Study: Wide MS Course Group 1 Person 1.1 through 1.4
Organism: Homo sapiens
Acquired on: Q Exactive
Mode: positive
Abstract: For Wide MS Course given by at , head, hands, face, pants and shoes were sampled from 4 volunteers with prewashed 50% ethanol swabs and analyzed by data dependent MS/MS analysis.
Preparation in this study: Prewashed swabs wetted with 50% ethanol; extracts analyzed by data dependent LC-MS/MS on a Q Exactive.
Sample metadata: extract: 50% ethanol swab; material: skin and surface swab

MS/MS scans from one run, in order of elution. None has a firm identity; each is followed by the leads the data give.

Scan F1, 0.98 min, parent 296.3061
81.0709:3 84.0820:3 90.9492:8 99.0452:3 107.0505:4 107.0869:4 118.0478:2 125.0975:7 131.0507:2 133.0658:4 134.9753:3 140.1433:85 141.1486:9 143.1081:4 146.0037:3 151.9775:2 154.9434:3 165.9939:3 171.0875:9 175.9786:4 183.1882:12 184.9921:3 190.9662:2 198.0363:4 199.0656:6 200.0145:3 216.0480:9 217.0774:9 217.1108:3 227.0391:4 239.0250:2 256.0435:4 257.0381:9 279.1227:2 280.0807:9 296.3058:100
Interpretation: Best ion formula, uncertain: C18H38N3+.
Annotated peaks: 296.3058 = precursor; 140.1433 = C9H18N+ (loss of C9H20N2)

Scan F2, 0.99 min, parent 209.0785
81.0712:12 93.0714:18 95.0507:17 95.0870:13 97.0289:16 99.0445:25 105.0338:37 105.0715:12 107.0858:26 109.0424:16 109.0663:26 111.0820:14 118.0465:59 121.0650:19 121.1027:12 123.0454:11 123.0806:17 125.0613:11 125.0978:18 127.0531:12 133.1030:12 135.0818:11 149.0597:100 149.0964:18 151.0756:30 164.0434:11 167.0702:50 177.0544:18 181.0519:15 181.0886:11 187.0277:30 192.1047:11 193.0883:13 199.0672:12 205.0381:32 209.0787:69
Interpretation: Composition C9H14NaO4+; not identified further. This ion alone may not settle the call.

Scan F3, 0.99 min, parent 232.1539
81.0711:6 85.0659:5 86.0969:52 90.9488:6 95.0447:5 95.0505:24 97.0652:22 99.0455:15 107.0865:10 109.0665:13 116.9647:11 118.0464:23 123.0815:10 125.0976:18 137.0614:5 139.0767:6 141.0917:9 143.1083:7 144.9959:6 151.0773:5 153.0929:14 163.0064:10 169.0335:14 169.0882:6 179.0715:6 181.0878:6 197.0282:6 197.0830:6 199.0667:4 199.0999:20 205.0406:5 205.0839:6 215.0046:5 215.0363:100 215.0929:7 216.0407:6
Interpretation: Composition C11H22NO4+; not identified further. This scan alone may not settle the call. Much of the strong signal is not assigned to this ion.
